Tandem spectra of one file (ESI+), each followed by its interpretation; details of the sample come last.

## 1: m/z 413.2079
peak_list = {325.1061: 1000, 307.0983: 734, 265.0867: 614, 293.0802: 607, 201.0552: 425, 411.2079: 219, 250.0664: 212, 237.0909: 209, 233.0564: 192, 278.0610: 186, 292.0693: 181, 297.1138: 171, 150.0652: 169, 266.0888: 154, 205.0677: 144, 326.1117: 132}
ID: C23H29N2O5+; most likely C23H28N2O5 as [M+H]+. No structure assigned. Eluted at 3.2 min.

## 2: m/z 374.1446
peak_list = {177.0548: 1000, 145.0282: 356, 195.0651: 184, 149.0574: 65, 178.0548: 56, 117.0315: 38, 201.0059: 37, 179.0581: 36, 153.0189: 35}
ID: [M+NH4]+ of C16H20O9; a weak lead is COc1cc(C=CC(=O)O)ccc1OC1OC(CO)C(O)C(O)C1O or something close to it. Class: Organooxygen compounds. Confidence 0.53. Eluted at 1.9 min.
Chance of each structure for C16H20O9 [M+NH4]+: 0.36 COc1cc(C=CC(=O)O)ccc1OC1OC(CO)C(O)C(O)C1O; 0.12 Feruloyl Hexoside, COc1cc(C=CC(=O)OC2OC(CO)C(O)C(O)C2O)ccc1O; 0.52 other
Peaks: 195.0651: C10H11O4+; 177.0548: C10H9O3+; 145.0282: C9H5O2+

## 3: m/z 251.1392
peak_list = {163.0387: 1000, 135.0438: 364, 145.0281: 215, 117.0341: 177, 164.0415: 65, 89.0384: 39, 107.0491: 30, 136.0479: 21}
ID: Likely Caffeoyl putrescin, NCCCCNC(=O)C=Cc1ccc(O)c(O)c1 (C13H18N2O3, [M+H]+). Class: Cinnamic acids and derivatives. Confidence 0.88. Eluted at 0.7 min.
Chance of each structure for C13H18N2O3 [M+H]+: 0.88 Caffeoyl putrescin, NCCCCNC(=O)C=Cc1ccc(O)c(O)c1; 0.12 other
Peaks: 163.0387: C9H7O3+ caffeoyl acylium; 135.0438: C8H7O2+; 117.0341: C8H5O+

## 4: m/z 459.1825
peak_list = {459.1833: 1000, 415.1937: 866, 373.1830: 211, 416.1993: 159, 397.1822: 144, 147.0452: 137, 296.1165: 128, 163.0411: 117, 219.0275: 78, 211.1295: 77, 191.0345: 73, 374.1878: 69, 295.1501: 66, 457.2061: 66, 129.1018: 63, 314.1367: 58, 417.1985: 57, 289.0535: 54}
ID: C19H32NaO11+; most likely C19H32O11 as [M+Na]+. No structure assigned. Confidence 0.86. Eluted at 3.5 min.
Peaks: 459.1833: precursor; 415.1937: C18H32NaO9+ (loss of CO2); 397.1822: C18H30NaO8+ (loss of CH2O3); 373.1830: C16H30NaO8+ (loss of C3H2O3); 289.0535: C9H14NaO9+; 211.1295: C10H20NaO3+; 191.0345: C10H7O4+

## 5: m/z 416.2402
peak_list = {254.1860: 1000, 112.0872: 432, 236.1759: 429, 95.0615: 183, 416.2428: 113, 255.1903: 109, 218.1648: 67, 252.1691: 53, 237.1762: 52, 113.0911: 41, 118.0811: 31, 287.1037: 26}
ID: C19H34N3O7+; most likely C19H33N3O7 as [M+H]+. No structure assigned. Confidence 0.81. Eluted at 1.0 min.
Peaks: 416.2428: precursor; 254.1860: C13H24N3O2+; 236.1759: C13H22N3O+; 218.1648: C13H20N3+; 112.0872: C5H10N3+

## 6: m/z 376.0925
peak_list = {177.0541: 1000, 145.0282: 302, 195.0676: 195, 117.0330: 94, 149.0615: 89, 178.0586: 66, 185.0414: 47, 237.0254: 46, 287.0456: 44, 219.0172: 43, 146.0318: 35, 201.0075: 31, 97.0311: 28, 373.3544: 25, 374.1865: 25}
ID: Fragments with one fitting formula: 117.0330 C8H5O+. Formula: undetermined. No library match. Eluted at 2.9 min.

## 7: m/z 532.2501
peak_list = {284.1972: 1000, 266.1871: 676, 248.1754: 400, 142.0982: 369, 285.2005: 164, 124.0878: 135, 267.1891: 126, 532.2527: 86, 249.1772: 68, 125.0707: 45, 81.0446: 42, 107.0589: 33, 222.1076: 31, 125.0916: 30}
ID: Ion formula probably C23H38N3O11+. Confidence 0.60. Eluted at 2.8 min.
Peaks: 532.2527: precursor; 284.1972: C14H26N3O3+; 266.1871: C14H24N3O2+; 248.1754: C14H22N3O+; 142.0982: C6H12N3O+; 125.0707: C6H9N2O+; 124.0878: C6H10N3+; 81.0446: C4H5N2+

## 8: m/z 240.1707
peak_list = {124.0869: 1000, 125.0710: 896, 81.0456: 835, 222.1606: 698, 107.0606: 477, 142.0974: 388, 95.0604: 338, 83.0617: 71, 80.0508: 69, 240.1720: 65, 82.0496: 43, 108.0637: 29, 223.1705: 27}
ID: Likely CCCCCC(=O)NC(CO)Cc1cnc[nH]1 (C12H21N3O2, [M+H]+). Class: Fatty Acyls. Confidence 0.73. Eluted at 1.1 min.
Chance of each structure for C12H21N3O2 [M+H]+: 0.73 CCCCCC(=O)NC(CO)Cc1cnc[nH]1; 0.27 other
Peaks: 240.1720: precursor; 222.1606: C12H20N3O+ (loss of H2O); 142.0974: C6H12N3O+ (loss of C6H10O); 125.0710: C6H9N2O+; 124.0869: C6H10N3+; 107.0606: C6H7N2+; 95.0604: C5H7N2+; 81.0456: C4H5N2+

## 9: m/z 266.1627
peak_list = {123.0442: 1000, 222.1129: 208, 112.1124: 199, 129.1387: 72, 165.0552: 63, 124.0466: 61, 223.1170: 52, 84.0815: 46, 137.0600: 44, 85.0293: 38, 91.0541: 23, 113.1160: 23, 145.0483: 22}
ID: Fragments with one fitting formula: 129.1387 C7H17N2+, 112.1124 C7H14N+. Formula: undetermined. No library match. Eluted at 1.7 min.

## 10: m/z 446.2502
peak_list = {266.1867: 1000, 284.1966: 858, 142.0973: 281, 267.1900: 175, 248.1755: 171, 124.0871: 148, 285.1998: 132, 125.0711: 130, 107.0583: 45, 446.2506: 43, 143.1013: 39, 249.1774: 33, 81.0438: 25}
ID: C20H36N3O8+; most likely C20H35N3O8 as [M+H]+. No structure assigned. Confidence 0.80. Eluted at 0.8 min.
Peaks: 446.2506: precursor; 284.1966: C14H26N3O3+; 266.1867: C14H24N3O2+; 248.1755: C14H22N3O+; 142.0973: C6H12N3O+; 125.0711: C6H9N2O+; 124.0871: C6H10N3+

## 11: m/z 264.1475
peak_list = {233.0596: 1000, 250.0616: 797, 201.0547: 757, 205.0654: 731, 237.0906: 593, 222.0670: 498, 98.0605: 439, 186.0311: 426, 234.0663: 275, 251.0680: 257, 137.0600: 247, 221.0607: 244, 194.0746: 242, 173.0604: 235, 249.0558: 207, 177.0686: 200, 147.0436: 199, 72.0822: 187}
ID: Fragments with one fitting formula: 98.0605 C5H8NO+. Formula: undetermined. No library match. Eluted at 3.2 min.

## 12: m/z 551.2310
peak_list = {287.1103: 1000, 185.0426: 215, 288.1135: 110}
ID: Ion formula probably C22H40NaO14+. Confidence 0.70. Eluted at 1.7 min.
Peaks: 287.1103: C11H20NaO7+; 185.0426: C6H10NaO5+

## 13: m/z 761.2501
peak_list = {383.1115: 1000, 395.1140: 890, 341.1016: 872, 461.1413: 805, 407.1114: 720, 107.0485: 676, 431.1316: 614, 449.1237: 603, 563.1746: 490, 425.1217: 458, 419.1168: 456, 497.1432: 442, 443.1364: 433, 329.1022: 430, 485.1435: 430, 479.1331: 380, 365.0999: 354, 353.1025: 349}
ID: C33H45O20+; most likely C33H44O20 as [M+H]+. No structure assigned. Eluted at 3.4 min.

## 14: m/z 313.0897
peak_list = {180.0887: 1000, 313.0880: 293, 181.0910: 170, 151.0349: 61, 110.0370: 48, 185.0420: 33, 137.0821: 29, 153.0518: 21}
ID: Ion formula C12H18NaO8+; adduct and structure open. This scan alone may not settle the call. Some main peaks are unassigned, so the spectrum may be mixed. Eluted at 0.7 min.

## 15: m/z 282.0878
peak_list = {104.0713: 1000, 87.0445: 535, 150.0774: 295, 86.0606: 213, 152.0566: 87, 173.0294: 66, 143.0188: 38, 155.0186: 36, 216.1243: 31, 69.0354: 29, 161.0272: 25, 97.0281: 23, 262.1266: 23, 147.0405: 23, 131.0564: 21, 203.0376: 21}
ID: Fragments with one fitting formula: 150.0774 C6H8N5+, 87.0445 C4H7O2+, 86.0606 C4H8NO+. Formula: undetermined. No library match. Eluted at 0.2 min.

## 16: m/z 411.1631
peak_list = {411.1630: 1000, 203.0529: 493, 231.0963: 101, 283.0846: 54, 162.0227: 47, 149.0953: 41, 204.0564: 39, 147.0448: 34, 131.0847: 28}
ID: C18H28NaO9+; most likely C18H28O9 as [M+Na]+. No structure assigned. Confidence 0.86. Eluted at 2.8 min.
Peaks: 411.1630: precursor; 203.0529: C6H12NaO6+; 149.0953: C10H13O+; 147.0448: C9H7O2+; 131.0847: C10H11+

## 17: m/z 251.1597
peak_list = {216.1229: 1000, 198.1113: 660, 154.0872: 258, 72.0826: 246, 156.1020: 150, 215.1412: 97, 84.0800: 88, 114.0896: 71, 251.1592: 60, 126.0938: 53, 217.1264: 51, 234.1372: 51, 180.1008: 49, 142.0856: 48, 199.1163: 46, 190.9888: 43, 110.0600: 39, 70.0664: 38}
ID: C10H23N2O5+; most likely C10H22N2O5 as [M+H]+. No structure assigned. This scan alone may not settle the call. Confidence 0.81. Eluted at 0.2 min.
Peaks: 251.1592: precursor; 216.1229: C10H18NO4+ (loss of H2O + NH3); 156.1020: C8H14NO2+ (loss of C2H9NO3); 154.0872: C8H12NO2+ (loss of C2H11NO3); 142.0856: C7H12NO2+; 84.0800: C5H10N+

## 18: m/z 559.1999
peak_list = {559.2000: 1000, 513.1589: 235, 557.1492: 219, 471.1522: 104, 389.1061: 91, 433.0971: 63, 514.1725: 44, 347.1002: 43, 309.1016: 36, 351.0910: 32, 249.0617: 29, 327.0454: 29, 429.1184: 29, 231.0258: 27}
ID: Ion formula C23H36NaO14+; adduct and structure open. This ion alone may not settle the call. Eluted at 3.0 min.

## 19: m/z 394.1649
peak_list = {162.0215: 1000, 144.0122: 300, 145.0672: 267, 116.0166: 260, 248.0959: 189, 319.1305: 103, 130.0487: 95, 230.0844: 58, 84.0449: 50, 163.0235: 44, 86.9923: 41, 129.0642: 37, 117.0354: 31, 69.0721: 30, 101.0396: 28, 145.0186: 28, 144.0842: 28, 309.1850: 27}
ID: [M+H]+ of C15H27N3O7S; a weak lead is CCCC(O)CSCC(NC(=O)CCC(N)C(=O)O)C(=O)NCC(=O)O or something close to it. Class: Carboxylic acids and derivatives. Confidence 0.52. Eluted at 1.0 min.
Chance of each structure for C15H27N3O7S [M+H]+: 0.09 NC(CCC(=O)NC(CSCCCCCO)C(=O)NCC(=O)O)C(=O)O; 0.09 CC(C)(CCO)SCC(NC(=O)CCC(N)C(=O)O)C(=O)NCC(=O)O; 0.05 CCCC(O)CSCC(NC(=O)CCC(N)C(=O)O)C(=O)NCC(=O)O; 0.77 other
Peaks: 248.0959: C10H18NO4S+; 230.0844: C10H16NO3S+; 162.0215: C5H8NO3S+; 145.0672: C7H13OS+; 144.0122: C5H6NO2S+; 116.0166: C4H6NOS+; 84.0449: C4H6NO+

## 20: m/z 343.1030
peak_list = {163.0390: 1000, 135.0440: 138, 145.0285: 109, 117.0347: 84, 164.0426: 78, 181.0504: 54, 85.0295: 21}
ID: [M+H]+ of C15H18O9; a weak lead is Caffeic acid hexoside, O=C(C=Cc1ccc(O)c(O)c1)OC1OC(CO)C(O)C(O)C1O or something close to it. Class: Cinnamic acids and derivatives. Confidence 0.60. Eluted at 1.7 min.
Chance of each structure for C15H18O9 [M+H]+: 0.60 Caffeic acid hexoside, O=C(C=Cc1ccc(O)c(O)c1)OC1OC(CO)C(O)C(O)C1O; 0.04 Caffeic acid 3-glucoside, O=C(O)C=Cc1ccc(O)c(OC2OC(CO)C(O)C(O)C2O)c1; 0.36 other
Peaks: 181.0504: C9H9O4+; 163.0390: C9H7O3+; 145.0285: C9H5O2+; 135.0440: C8H7O2+

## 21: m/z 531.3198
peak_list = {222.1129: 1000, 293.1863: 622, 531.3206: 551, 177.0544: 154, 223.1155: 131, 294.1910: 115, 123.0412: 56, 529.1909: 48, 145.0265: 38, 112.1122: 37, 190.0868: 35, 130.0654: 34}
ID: Likely Kukoamine A, O=C(CCc1ccc(O)c(O)c1)NCCCNCCCCNCCCNC(=O)CCc1ccc(O)c(O)c1 (C28H42N4O6, [M+H]+). Class: Phenols. Confidence 0.82. Eluted at 1.6 min.
Chance of each structure for C28H42N4O6 [M+H]+: 0.82 Kukoamine A, O=C(CCc1ccc(O)c(O)c1)NCCCNCCCCNCCCNC(=O)CCc1ccc(O)c(O)c1; 0.14 Kukoamine B, NCCCN(CCCCNCCCNC(=O)CCc1ccc(O)c(O)c1)C(=O)CCc1ccc(O)c(O)c1; 0.04 other
Peaks: 531.3206: precursor; 293.1863: C16H25N2O3+; 222.1129: C12H16NO3+; 177.0544: C10H9O3+

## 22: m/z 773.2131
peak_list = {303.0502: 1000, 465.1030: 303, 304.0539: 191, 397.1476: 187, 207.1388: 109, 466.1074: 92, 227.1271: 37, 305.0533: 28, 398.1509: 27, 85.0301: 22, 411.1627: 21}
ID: [M+H]+ of C33H40O21; a weak lead is CC1OC(OCC2OC(Oc3cc(O)c4c(=O)c(OC5OC(CO)C(O)C(O)C5O)c(-c5ccc(O)c(O)c5)oc4c3)C(O)C(O)C2O)C(O)C(O)C1O or something close to it. Class: Flavonoids. Confidence 0.53. Eluted at 3.1 min.
Peaks: 465.1030: C21H21O12+; 303.0502: C15H11O7+; 207.1388: C13H19O2+

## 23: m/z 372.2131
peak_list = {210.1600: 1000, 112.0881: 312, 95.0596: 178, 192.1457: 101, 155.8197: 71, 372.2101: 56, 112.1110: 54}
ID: C17H30N3O6+; most likely C17H29N3O6 as [M+H]+. No structure assigned. Confidence 0.80. Eluted at 1.6 min.
Chance of each structure for C17H29N3O6 [M+H]+: 0.13 CCCCCC(=O)NCCc1cncn1C1OC(CO)C(O)C(O)C1O (in silico); 0.87 other
Peaks: 372.2101: precursor; 210.1600: C11H20N3O+; 95.0596: C5H7N2+

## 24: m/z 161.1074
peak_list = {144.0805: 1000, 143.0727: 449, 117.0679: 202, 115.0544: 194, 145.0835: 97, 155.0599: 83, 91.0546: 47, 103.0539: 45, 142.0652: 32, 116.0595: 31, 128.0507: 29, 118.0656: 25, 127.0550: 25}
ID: Likely Tryptamine, NCCc1c[nH]c2ccccc12 (C10H12N2, [M+H]+). Class: Indoles and derivatives. Confidence 0.83. Eluted at 1.2 min.
Chance of each structure for C10H12N2 [M+H]+: 0.83 Tryptamine, NCCc1c[nH]c2ccccc12; 0.17 other
Peaks: 144.0805: C10H10N+ (loss of NH3); 143.0727: C10H9N+•; 115.0544: C9H7+ (loss of CH6N2); 103.0539: C8H7+ (loss of C2H6N2); 91.0546: C7H7+ (loss of C3H6N2)

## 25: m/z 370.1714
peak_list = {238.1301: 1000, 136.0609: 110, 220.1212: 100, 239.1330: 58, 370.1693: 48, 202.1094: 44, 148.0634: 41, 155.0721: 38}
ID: [M+H]+ of C15H23N5O6; a weak lead is CC(C)(O)C(O)CNc1ncnc2c1ncn2C1OC(CO)C(O)C1O or something close to it. Class: Purine nucleosides. Confidence 0.52. Eluted at 0.6 min.
Chance of each structure for C15H23N5O6 [M+H]+: 0.18 CC(C)(O)C(O)CNc1ncnc2c1ncn2C1OC(CO)C(O)C1O; 0.07 OCC(CO)CCNc1ncnc2c1ncn2C1OC(CO)C(O)C1O (in silico); 0.04 CC(O)(CO)CCNc1ncnc2c1ncn2C1OC(CO)C(O)C1O (in silico); 0.71 other
Peaks: 370.1693: precursor; 238.1301: C10H16N5O2+; 220.1212: C12H16N2O2+•; 202.1094: C10H12N5+

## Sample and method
Source given for the study: food metagenome
MS platform: maXis
Method: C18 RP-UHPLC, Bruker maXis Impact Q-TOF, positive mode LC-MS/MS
Material: food and beverage
Extract: ethanol
Title: Global Foodomics dataset 3500
